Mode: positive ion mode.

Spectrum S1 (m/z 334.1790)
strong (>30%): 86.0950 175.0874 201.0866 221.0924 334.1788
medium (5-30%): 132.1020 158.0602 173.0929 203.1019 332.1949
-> C17H24N3O4+; most likely C17H23N3O4 as [M+H]+. No structure assigned. This scan alone may not settle the call. It comes off at 1.9 min.
Peak formulas, by exact mass: 132.1020 C6H14NO2+; 158.0602 C10H8NO+ (C7H16N2O3 lost); 173.0929 C7H13N2O3+ (C10H11NO lost); 175.0874 C10H11N2O+ (C7H13NO3 lost); 201.0866 C8H13N2O4+ (C9H11N lost); 203.1019 C8H15N2O4+ (C9H9N lost); 221.0924 C11H13N2O3+ (C6H11NO lost); 334.1788 C17H24N3O4+ precursor

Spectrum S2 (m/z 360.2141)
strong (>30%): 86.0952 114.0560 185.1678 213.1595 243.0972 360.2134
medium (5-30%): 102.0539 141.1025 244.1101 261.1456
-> C16H30N3O6+; most likely C16H29N3O6 as [M+H]+. No structure assigned. This scan alone may not settle the call. It comes off at 1.8 min.
Ranked candidates for C16H29N3O6 [M+H]+: Leu-Val-Glu, CC(C)CC(N)C(=O)NC(C(=O)NC(CCC(=O)O)C(=O)O)C(C)C (12%); Ile-Val-Glu, CCC(C)C(N)C(=O)NC(C(=O)NC(CCC(=O)O)C(=O)O)C(C)C (6%); Val-Leu-Glu, CC(C)CC(NC(=O)C(N)C(C)C)C(=O)NC(CCC(=O)O)C(=O)O (4%); Val-Ile-Glu, CCC(C)C(NC(=O)C(N)C(C)C)C(=O)NC(CCC(=O)O)C(=O)O (3%); not listed (75%)
Peak formulas, by exact mass: 102.0539 C4H8NO2+; 114.0560 C5H8NO2+; 141.1025 C7H13N2O+; 213.1595 C11H21N2O2+ (C5H9NO4 lost); 243.0972 C10H15N2O5+ (C6H15NO lost); 261.1456 C11H21N2O5+ (C5H9NO lost); 360.2134 C16H30N3O6+ precursor

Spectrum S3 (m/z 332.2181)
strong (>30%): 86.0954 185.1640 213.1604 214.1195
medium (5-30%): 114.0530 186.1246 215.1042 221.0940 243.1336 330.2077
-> C15H30N3O5+; most likely C15H29N3O5 as [M+H]+. No structure assigned. Class: Polypeptides. This scan alone may not settle the call. It comes off at 1.8 min.
Ranked candidates for C15H29N3O5 [M+H]+: Ile-Val-Thr, CCC(C)C(N)C(=O)NC(C(=O)NC(C(=O)O)C(C)O)C(C)C (21%); Leu-Val-Thr, CC(C)CC(N)C(=O)NC(C(=O)NC(C(=O)O)C(C)O)C(C)C (17%); not listed (62%)
Peak formulas, by exact mass: 86.0954 C5H12N+; 185.1640 C10H21N2O+ (C5H9NO4 lost); 186.1246 C8H16N3O2+ (C7H14O3 lost); 213.1604 C11H21N2O2+ (C4H9NO3 lost); 214.1195 C9H16N3O3+ (C6H14O2 lost); 215.1042 C9H15N2O4+ (C6H15NO lost); 243.1336 C11H19N2O4+ (C4H11NO lost)

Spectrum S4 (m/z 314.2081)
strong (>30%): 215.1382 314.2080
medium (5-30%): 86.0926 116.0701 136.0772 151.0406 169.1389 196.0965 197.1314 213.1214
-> Ion formula C15H28N3O4+; adduct and structure open. This scan alone may not settle the call. It comes off at 1.9 min.
Peak formulas, by exact mass: 116.0701 C5H10NO2+ (C10H18N2O2 lost); 136.0772 C8H10NO+ (C7H18N2O3 lost); 151.0406 C8H7O3+ (C7H21N3O lost); 196.0965 C10H14NO3+ (C5H14N2O lost); 215.1382 C10H19N2O3+ (C5H9NO lost); 314.2080 C15H28N3O4+ precursor

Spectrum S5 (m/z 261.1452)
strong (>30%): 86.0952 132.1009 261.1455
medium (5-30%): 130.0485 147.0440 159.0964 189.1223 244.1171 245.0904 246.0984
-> [M+H]+ of C11H20N2O5; a weak lead is gamma-Glutamylleucine, CC(C)CC(NC(=O)CCC(N)C(=O)O)C(=O)O or something close to it. Class: Carboxylic acids and derivatives. It comes off at 1.9 min.
Ranked candidates for C11H20N2O5 [M+H]+: gamma-Glutamylleucine, CC(C)CC(NC(=O)CCC(N)C(=O)O)C(=O)O (37%); gamma-Glu-Ile, CCC(C)C(NC(=O)CCC(N)C(=O)O)C(=O)O (21%); 2-[[(4S)-4-amino-4-carboxybutanoyl]amino]hexanoic acid, CCCCC(NC(=O)CCC(N)C(=O)O)C(=O)O (4%); not listed (38%)
Peak formulas, by exact mass: 132.1009 C6H14NO2+ (C5H7NO3 lost); 147.0440 C9H7O2+ (C2H14N2O3 lost); 189.1223 C8H17N2O3+ (C3H4O2 lost); 244.1171 C11H18NO5+ (NH3 lost); 261.1455 C11H21N2O5+ precursor

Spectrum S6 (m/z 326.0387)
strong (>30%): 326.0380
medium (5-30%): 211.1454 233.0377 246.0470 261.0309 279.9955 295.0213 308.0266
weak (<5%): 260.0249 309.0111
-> Likely Urothion, CSc1c(C(O)CO)sc2nc3nc(N)[nH]c(=O)c3nc12 (C11H11N5O3S2, [M+H]+). It comes off at 2.0 min.
Ranked candidates for C11H11N5O3S2 [M+H]+: Urothion, CSc1c(C(O)CO)sc2nc3nc(N)[nH]c(=O)c3nc12 (75%); not listed (25%)
Peak formulas, by exact mass: 260.0249 C10H6N5O2S+ (CH6OS lost); 279.9955 C9H6N5O2S2+ (C2H6O lost); 308.0266 C11H10N5O2S2+ (H2O lost); 309.0111 C11H9N4O3S2+ (NH3 lost); 326.0380 C11H12N5O3S2+ precursor

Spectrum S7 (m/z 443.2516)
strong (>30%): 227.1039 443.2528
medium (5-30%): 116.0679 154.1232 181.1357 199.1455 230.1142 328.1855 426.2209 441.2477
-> C20H35N4O7+; most likely C20H34N4O7 as [M+H]+. No structure assigned. This scan alone may not settle the call. It comes off at 1.9 min.
Peak formulas, by exact mass: 154.1232 C9H16NO+; 199.1455 C10H19N2O2+; 227.1039 C10H15N2O4+; 230.1142 C9H16N3O4+; 328.1855 C15H26N3O5+ (C5H9NO2 lost); 426.2209 C20H32N3O7+ (NH3 lost); 443.2528 C20H35N4O7+ precursor

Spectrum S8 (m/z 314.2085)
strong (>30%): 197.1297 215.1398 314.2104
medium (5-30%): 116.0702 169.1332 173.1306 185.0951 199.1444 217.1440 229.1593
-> Ion formula C15H28N3O4+; adduct and structure open. This scan alone may not settle the call. It comes off at 2.0 min.

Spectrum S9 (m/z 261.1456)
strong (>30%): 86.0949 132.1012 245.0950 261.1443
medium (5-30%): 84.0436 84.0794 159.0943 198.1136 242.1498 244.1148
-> [M+H]+ of C11H20N2O5; a weak lead is gamma-Glutamylleucine, CC(C)CC(NC(=O)CCC(N)C(=O)O)C(=O)O or something close to it. It comes off at 1.9 min.

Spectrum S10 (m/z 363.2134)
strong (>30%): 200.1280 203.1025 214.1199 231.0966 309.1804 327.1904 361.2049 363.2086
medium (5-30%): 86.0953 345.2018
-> Precursor loses H2O to 345.2018, 2 H2O to 327.1904, 3 H2O to 309.1804. Fragments with one fitting formula: 86.0953 C5H12N+. Often a marker: 86.0953 (leucine or isoleucine immonium); isomers are possible. Formula candidates: C16H31N2O7+, score 0.49. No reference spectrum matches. It comes off at 1.9 min.

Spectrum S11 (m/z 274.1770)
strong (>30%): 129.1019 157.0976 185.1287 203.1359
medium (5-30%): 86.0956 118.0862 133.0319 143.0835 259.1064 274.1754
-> C12H24N3O4+; most likely C12H23N3O4 as [M+H]+. No structure assigned. This scan alone may not settle the call. It comes off at 1.8 min.
Peak formulas, by exact mass: 86.0956 C5H12N+ (C7H12N2O4 lost); 118.0862 C5H12NO2+ (C7H12N2O2 lost); 129.1019 C6H13N2O+ (C6H11NO3 lost); 157.0976 C7H13N2O2+ (C5H11NO2 lost); 185.1287 C9H17N2O2+ (C3H7NO2 lost); 274.1754 C12H24N3O4+ precursor

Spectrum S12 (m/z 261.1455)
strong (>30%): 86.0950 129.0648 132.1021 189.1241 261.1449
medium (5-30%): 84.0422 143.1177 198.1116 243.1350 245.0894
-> Ion formula C11H21N2O5+; adduct and structure open. Class: Carboxylic acids and derivatives. This scan alone may not settle the call. It comes off at 1.9 min.
Peak formulas, by exact mass: 129.0648 C5H9N2O2+ (C6H12O3 lost); 132.1021 C6H14NO2+ (C5H7NO3 lost); 143.1177 C7H15N2O+ (C4H6O4 lost); 189.1241 C8H17N2O3+ (C3H4O2 lost); 198.1116 C10H16NO3+ (CH5NO2 lost); 243.1350 C11H19N2O4+ (H2O lost); 261.1449 C11H21N2O5+ precursor

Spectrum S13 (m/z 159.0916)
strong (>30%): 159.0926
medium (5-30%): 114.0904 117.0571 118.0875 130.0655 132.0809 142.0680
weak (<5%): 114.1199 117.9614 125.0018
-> Ion formula C10H11N2+; adduct and structure open. Possibly formed in the source. It comes off at 1.8 min.

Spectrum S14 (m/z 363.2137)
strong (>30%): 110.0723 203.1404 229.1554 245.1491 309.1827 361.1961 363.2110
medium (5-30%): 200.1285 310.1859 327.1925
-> C16H31N2O7+; most likely C16H30N2O7 as [M+H]+. No structure assigned. This scan alone may not settle the call. It comes off at 2.0 min.
Peak formulas, by exact mass: 200.1285 C10H18NO3+ (C6H13NO4 lost); 203.1404 C9H19N2O3+ (C7H12O4 lost); 229.1554 C11H21N2O3+ (C5H10O4 lost); 245.1491 C11H21N2O4+ (C5H10O3 lost); 309.1827 C16H25N2O4+ (3 H2O lost); 327.1925 C16H27N2O5+ (2 H2O lost); 363.2110 C16H31N2O7+ precursor

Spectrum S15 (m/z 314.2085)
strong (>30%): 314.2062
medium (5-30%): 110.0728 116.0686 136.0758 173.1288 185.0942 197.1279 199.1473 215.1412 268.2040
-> Tentative composition C15H28N3O4+. It comes off at 1.9 min.

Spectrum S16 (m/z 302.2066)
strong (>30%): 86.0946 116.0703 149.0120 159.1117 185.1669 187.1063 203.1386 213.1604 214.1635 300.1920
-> Fragments with one fitting formula: 116.0703 C5H10NO2+. Formula: undetermined. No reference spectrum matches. It comes off at 1.8 min.

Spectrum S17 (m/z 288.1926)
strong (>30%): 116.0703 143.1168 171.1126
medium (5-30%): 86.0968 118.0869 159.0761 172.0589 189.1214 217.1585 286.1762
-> Tentative composition C13H26N3O4+. It comes off at 1.9 min.
Ranked candidates for C13H25N3O4 [M+H]+: Gly-Ile-Val, CCC(C)C(NC(=O)CN)C(=O)NC(C(=O)O)C(C)C (19%); Gly-Leu-Val, CC(C)CC(NC(=O)CN)C(=O)NC(C(=O)O)C(C)C (8%); Val-Ala-Val, CC(NC(=O)C(N)C(C)C)C(=O)NC(C(=O)O)C(C)C (5%); Ala-Val-Val, CC(N)C(=O)NC(C(=O)NC(C(=O)O)C(C)C)C(C)C (4%); not listed (64%)
Peak formulas, by exact mass: 86.0968 C5H12N+; 116.0703 C5H10NO2+ (C8H16N2O2 lost); 118.0869 C5H12NO2+ (C8H14N2O2 lost); 159.0761 C6H11N2O3+ (C7H15NO lost); 171.1126 C8H15N2O2+ (C5H11NO2 lost)

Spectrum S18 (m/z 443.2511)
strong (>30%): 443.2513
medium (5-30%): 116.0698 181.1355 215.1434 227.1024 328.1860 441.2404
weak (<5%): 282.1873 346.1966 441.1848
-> C20H35N4O7+; most likely C20H34N4O7 as [M+H]+. No structure assigned. This scan alone may not settle the call. It comes off at 1.9 min.
Peak formulas, by exact mass: 181.1355 C10H17N2O+; 215.1434 C15H19O+; 227.1024 C10H15N2O4+; 282.1873 C19H24NO+ (CH11N3O6 lost); 328.1860 C15H26N3O5+ (C5H9NO2 lost); 346.1966 C15H28N3O6+ (C5H7NO lost); 443.2513 C20H35N4O7+ precursor

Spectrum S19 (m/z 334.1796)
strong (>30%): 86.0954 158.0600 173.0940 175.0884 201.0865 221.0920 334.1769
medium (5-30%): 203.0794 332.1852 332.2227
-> Tentative composition C17H24N3O4+. This scan alone may not settle the call. It comes off at 1.9 min.
Peak formulas, by exact mass: 86.0954 C5H12N+; 158.0600 C10H8NO+ (C7H16N2O3 lost); 173.0940 C7H13N2O3+ (C10H11NO lost); 175.0884 C10H11N2O+ (C7H13NO3 lost); 201.0865 C8H13N2O4+ (C9H11N lost); 221.0920 C11H13N2O3+ (C6H11NO lost); 334.1769 C17H24N3O4+ precursor

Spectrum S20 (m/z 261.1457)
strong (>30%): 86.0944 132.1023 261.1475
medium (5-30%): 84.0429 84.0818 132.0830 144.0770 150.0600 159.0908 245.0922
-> C11H21N2O5+; most likely C11H20N2O5 as [M+H]+. No structure assigned. It comes off at 1.9 min.

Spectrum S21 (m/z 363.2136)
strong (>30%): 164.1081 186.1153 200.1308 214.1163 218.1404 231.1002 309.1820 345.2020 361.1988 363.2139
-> Tentative composition C16H31N2O7+. This scan alone may not settle the call. It comes off at 1.9 min.
Peak formulas, by exact mass: 164.1081 C10H14NO+ (C6H17NO6 lost); 218.1404 C10H20NO4+ (C6H11NO3 lost); 231.1002 C14H15O3+ (C2H16N2O4 lost); 309.1820 C16H25N2O4+ (3 H2O lost); 345.2020 C16H29N2O6+ (H2O lost); 363.2139 C16H31N2O7+ precursor

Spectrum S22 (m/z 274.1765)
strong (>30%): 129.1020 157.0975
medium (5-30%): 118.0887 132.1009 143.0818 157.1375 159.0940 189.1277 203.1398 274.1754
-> Tentative composition C12H24N3O4+. Class: Carboxylic acids and derivatives. It comes off at 1.8 min.
Ranked candidates for C12H23N3O4 [M+H]+: Gly-Val-Val, CC(C)C(NC(=O)C(NC(=O)CN)C(C)C)C(=O)O (14%); not listed (86%)
Peak formulas, by exact mass: 129.1020 C6H13N2O+ (C6H11NO3 lost); 132.1009 C6H14NO2+ (C6H10N2O2 lost); 143.0818 C6H11N2O2+ (C6H13NO2 lost); 157.0975 C7H13N2O2+ (C5H11NO2 lost); 203.1398 C9H19N2O3+ (C3H5NO lost); 274.1754 C12H24N3O4+ precursor

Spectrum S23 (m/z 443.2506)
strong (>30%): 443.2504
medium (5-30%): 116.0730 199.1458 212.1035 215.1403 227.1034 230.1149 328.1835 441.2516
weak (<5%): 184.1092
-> C20H35N4O7+; most likely C20H34N4O7 as [M+H]+. No structure assigned. It comes off at 1.9 min.
Peak formulas, by exact mass: 184.1092 C8H14N3O2+; 199.1458 C10H19N2O2+; 212.1035 C9H14N3O3+; 215.1403 C10H19N2O3+; 227.1034 C10H15N2O4+; 230.1149 C9H16N3O4+; 443.2504 C20H35N4O7+ precursor

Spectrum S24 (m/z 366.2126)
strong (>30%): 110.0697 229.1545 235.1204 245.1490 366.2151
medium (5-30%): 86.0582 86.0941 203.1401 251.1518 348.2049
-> Tentative composition C17H28N5O4+. This scan alone may not settle the call. It comes off at 2.0 min.
Ranked candidates for C17H27N5O4 [M+H]+: CCC(C)C(NC(=O)C1CCCN1C(=O)C(N)Cc1cnc[nH]1)C(=O)O (13%); CC(C)CC(NC(=O)C1CCCN1C(=O)C(N)Cc1cnc[nH]1)C(=O)O (10%); COC(=O)C(NC(=O)C1CCCN1C(=O)C(N)Cc1cnc[nH]1)C(C)C (in silico) (3%); not listed (74%)
Peak formulas, by exact mass: 203.1401 C9H19N2O3+ (C8H9N3O lost); 229.1545 C11H21N2O3+ (C6H7N3O lost); 235.1204 C11H15N4O2+ (C6H13NO2 lost); 251.1518 C12H19N4O2+ (C5H9NO2 lost); 348.2049 C17H26N5O3+ (H2O lost); 366.2151 C17H28N5O4+ precursor

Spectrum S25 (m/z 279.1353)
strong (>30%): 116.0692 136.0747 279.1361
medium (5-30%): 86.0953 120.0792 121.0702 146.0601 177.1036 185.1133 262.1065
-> [M+H]+ of C14H18N2O4; a weak lead is tyrosyl-proline, NC(Cc1ccc(O)cc1)C(=O)N1CCCC1C(=O)O or something close to it. Class: Carboxylic acids and derivatives. It comes off at 1.8 min.
Ranked candidates for C14H18N2O4 [M+H]+: tyrosyl-proline, NC(Cc1ccc(O)cc1)C(=O)N1CCCC1C(=O)O (43%); not listed (57%)
Peak formulas, by exact mass: 86.0953 C5H12N+ (C9H7NO4 lost); 136.0747 C8H10NO+ (C6H9NO3 lost); 146.0601 C9H8NO+ (C5H11NO3 lost); 177.1036 C10H13N2O+ (C4H6O3 lost); 262.1065 C14H16NO4+ (NH3 lost); 279.1361 C14H19N2O4+ precursor

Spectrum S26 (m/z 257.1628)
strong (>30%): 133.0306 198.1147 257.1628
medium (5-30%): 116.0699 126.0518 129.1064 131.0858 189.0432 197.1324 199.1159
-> Tentative composition C11H21N4O3+. This scan alone may not settle the call. It comes off at 1.8 min.

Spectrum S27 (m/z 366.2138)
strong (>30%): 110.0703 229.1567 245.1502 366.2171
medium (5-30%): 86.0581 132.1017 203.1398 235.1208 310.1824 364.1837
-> Tentative composition C17H28N5O4+. It comes off at 1.9 min.
Ranked candidates for C17H27N5O4 [M+H]+: CC(C)CC(NC(=O)C1CCCN1C(=O)C(N)Cc1cnc[nH]1)C(=O)O (14%); CCC(C)C(N)C(=O)NC(Cc1cnc[nH]1)C(=O)N1CCCC1C(=O)O (11%); CC(C)CC(NC(=O)C(N)Cc1cnc[nH]1)C(=O)N1CCCC1C(=O)O (10%); CCC(C)C(NC(=O)C(N)Cc1cnc[nH]1)C(=O)N1CCCC1C(=O)O (7%); CC(C)CC(N)C(=O)NC(Cc1cnc[nH]1)C(=O)N1CCCC1C(=O)O (3%); not listed (55%)
Peak formulas, by exact mass: 110.0703 C5H8N3+; 132.1017 C6H14NO2+; 203.1398 C9H19N2O3+ (C8H9N3O lost); 229.1567 C11H21N2O3+ (C6H7N3O lost); 245.1502 C11H21N2O4+ (C6H7N3 lost); 366.2171 C17H28N5O4+ precursor

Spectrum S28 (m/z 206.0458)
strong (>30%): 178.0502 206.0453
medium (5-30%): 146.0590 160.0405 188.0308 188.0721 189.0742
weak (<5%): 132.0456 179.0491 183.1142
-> Likely xanthurenic acid, O=C(O)c1cc(O)c2cccc(O)c2n1 (C10H7NO4, [M+H]+). Class: Quinolines and derivatives. It comes off at 1.9 min.
Ranked candidates for C10H7NO4 [M+H]+: xanthurenic acid, O=C(O)c1cc(O)c2cccc(O)c2n1 (70%); not listed (30%)
Peak formulas, by exact mass: 132.0456 C8H6NO+ (C2H2O3 lost); 160.0405 C9H6NO2+ (CH2O2 lost); 178.0502 C9H8NO3+ (CO lost); 206.0453 C10H8NO4+ precursor

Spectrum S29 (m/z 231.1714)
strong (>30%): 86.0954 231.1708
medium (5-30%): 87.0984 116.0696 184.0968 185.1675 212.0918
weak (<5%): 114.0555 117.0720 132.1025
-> C11H23N2O3+; most likely C11H22N2O3 as [M+H]+. No structure assigned. Class: Carboxylic acids and derivatives. This scan alone may not settle the call. It comes off at 1.8 min.
Ranked candidates for C11H22N2O3 [M+H]+: Valylleucine, CC(C)CC(NC(=O)C(N)C(C)C)C(=O)O (7%); ValylIsoleucine, CCC(C)C(NC(=O)C(N)C(C)C)C(=O)O (6%); Leucylvaline, CC(C)CC(N)C(=O)NC(C(=O)O)C(C)C (5%); CCCCNCC(=O)NC(C(=O)O)C(C)C (3%); 2-(5-aminopentanoylamino)-4-methylpentanoic acid, CC(C)CC(NC(=O)CCCCN)C(=O)O (3%); not listed (76%)
Peak formulas, by exact mass: 86.0954 C5H12N+ (C6H11NO3 lost); 116.0696 C5H10NO2+ (C6H13NO lost); 132.1025 C6H14NO2+ (C5H9NO lost); 231.1708 C11H23N2O3+ precursor

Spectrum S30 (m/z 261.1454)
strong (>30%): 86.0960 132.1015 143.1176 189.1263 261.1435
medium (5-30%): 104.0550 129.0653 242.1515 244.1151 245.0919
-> [M+H]+ of C11H20N2O5; a weak lead is gamma-Glutamylleucine, CC(C)CC(NC(=O)CCC(N)C(=O)O)C(=O)O or something close to it. Class: Carboxylic acids and derivatives. It comes off at 1.8 min.
Ranked candidates for C11H20N2O5 [M+H]+: gamma-Glutamylleucine, CC(C)CC(NC(=O)CCC(N)C(=O)O)C(=O)O (31%); gamma-Glu-Ile, CCC(C)C(NC(=O)CCC(N)C(=O)O)C(=O)O (21%); not listed (48%)
Peak formulas, by exact mass: 86.0960 C5H12N+ (C6H9NO5 lost); 129.0653 C5H9N2O2+ (C6H12O3 lost); 132.1015 C6H14NO2+ (C5H7NO3 lost); 143.1176 C7H15N2O+ (C4H6O4 lost); 261.1435 C11H21N2O5+ precursor

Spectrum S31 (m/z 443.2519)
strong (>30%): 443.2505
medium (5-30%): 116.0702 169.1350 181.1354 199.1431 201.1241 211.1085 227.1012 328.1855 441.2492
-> C20H35N4O7+; most likely C20H34N4O7 as [M+H]+. No structure assigned. This scan alone may not settle the call. It comes off at 1.9 min.
Peak formulas, by exact mass: 116.0702 C5H10NO2+; 169.1350 C9H17N2O+; 181.1354 C10H17N2O+; 199.1431 C10H19N2O2+; 201.1241 C9H17N2O3+; 211.1085 C10H15N2O3+; 328.1855 C15H26N3O5+ (C5H9NO2 lost); 443.2505 C20H35N4O7+ precursor

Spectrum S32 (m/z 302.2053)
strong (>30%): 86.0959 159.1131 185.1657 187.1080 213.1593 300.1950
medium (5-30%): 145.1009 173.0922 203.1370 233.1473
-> Fragments with one fitting formula: 86.0959 C5H12N+. Often a marker: 86.0959 (leucine or isoleucine immonium); isomers are possible. Formula: undetermined. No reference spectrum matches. It comes off at 1.8 min.

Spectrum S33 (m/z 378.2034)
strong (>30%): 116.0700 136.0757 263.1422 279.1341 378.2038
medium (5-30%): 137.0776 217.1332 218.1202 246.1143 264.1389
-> [M+H]+ of C19H27N3O5; a weak lead is Val-Tyr-Pro, CC(C)C(N)C(=O)NC(Cc1ccc(O)cc1)C(=O)N1CCCC1C(=O)O or something close to it. Class: Carboxylic acids and derivatives. It comes off at 2.0 min.
Ranked candidates for C19H27N3O5 [M+H]+: Val-Tyr-Pro, CC(C)C(N)C(=O)NC(Cc1ccc(O)cc1)C(=O)N1CCCC1C(=O)O (13%); NCCCCC(=O)NC(Cc1ccc(O)cc1)C(=O)N1CCCC1C(=O)O (in silico) (11%); Tyr-Val-Pro, CC(C)C(NC(=O)C(N)Cc1ccc(O)cc1)C(=O)N1CCCC1C(=O)O (7%); not listed (69%)
Peak formulas, by exact mass: 116.0700 C5H10NO2+; 136.0757 C8H10NO+; 217.1332 C13H17N2O+ (C6H11NO4 lost); 246.1143 C14H16NO3+ (C5H12N2O2 lost); 264.1389 C18H18NO+ (CH10N2O4 lost); 279.1341 C14H19N2O4+ (C5H9NO lost); 378.2038 C19H28N3O5+ precursor

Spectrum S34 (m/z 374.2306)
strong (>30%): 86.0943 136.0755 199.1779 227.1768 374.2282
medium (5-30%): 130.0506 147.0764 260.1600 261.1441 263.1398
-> C17H32N3O6+; most likely C17H31N3O6 as [M+H]+. No structure assigned. This scan alone may not settle the call. It comes off at 2.0 min.
Ranked candidates for C17H31N3O6 [M+H]+: Leu-Leu-Glu, CC(C)CC(N)C(=O)NC(CC(C)C)C(=O)NC(CCC(=O)O)C(=O)O (8%); Ile-Ile-Glu, CCC(C)C(N)C(=O)NC(C(=O)NC(CCC(=O)O)C(=O)O)C(C)CC (4%); Leu-Ile-Glu, CCC(C)C(NC(=O)C(N)CC(C)C)C(=O)NC(CCC(=O)O)C(=O)O (4%); Ile-Leu-Glu, CCC(C)C(N)C(=O)NC(CC(C)C)C(=O)NC(CCC(=O)O)C(=O)O (3%); not listed (81%)
Peak formulas, by exact mass: 130.0506 C5H8NO3+; 136.0755 C8H10NO+; 147.0764 C5H11N2O3+; 227.1768 C12H23N2O2+ (C5H9NO4 lost); 260.1600 C11H22N3O4+ (C6H10O2 lost); 261.1441 C11H21N2O5+ (C6H11NO lost); 263.1398 C14H19N2O3+ (C3H13NO3 lost); 374.2282 C17H32N3O6+ precursor

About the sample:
Organism: Mus musculus
Instrument: maXis
Preparation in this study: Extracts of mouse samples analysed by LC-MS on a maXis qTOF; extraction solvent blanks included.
Genotype: Cd8a knockout
Model: MUP-uPA
Title: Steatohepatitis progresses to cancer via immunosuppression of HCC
Tags: HCC, NAFLD, NASH
